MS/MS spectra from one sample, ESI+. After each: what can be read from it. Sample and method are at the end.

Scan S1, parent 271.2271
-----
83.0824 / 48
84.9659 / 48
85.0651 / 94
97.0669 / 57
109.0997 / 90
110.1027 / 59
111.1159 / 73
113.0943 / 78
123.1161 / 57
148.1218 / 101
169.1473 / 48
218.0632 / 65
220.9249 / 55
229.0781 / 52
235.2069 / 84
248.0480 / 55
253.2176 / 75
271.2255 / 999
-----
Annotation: The ion is C16H31O3+. This scan alone may not settle the call. Retention time: 435 s.

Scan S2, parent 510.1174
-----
251.0663 / 76
281.0793 / 85 <C17H13O4+>
303.0369 / 52
303.0695 / 49
370.1616 / 60
438.0819 / 47
450.0964 / 123 <C27H16NO6+>
451.1079 / 59
452.0969 / 56
464.1135 / 106 <C28H18NO6+>
465.1173 / 94 <C28H19NO6+•>
466.1115 / 53
467.0999 / 67
482.1227 / 739 <C28H20NO7+>
483.1185 / 125
492.1136 / 158
493.1089 / 127
510.1173 / 999 <precursor>
-----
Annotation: Ion formula probably C29H20NO8+. Estimated probability 0.58. Retention time: 439 s.
Structure candidates for C29H21NO9 [M+H-H2O]+, most likely first: COc1cc2oc3c(c(=O)c2cc1OC)C(=O)c1c(ccc2cc4c(c(O)c12)C(=O)N1CCOC1(C)C4)C3=O: 19%; not listed: 81%

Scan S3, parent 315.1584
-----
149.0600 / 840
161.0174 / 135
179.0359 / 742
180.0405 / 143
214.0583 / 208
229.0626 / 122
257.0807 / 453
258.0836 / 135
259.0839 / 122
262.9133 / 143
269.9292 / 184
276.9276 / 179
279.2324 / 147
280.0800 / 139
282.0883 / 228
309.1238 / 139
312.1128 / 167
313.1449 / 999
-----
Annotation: Ion formula probably C19H23O4+. Some main peaks are unassigned, so the spectrum may be mixed. Retention time: 450 s.

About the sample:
Organism or sample type: Citrus sinensis
Instrument: maXis 4G
Preparation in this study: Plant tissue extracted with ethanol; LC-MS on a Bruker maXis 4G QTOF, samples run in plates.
Strain: Parson Brown
Hlb disease rating: 1.5
Genotype: rootstock: Sour Orange
Material: Roots
Health: Survivor
Study: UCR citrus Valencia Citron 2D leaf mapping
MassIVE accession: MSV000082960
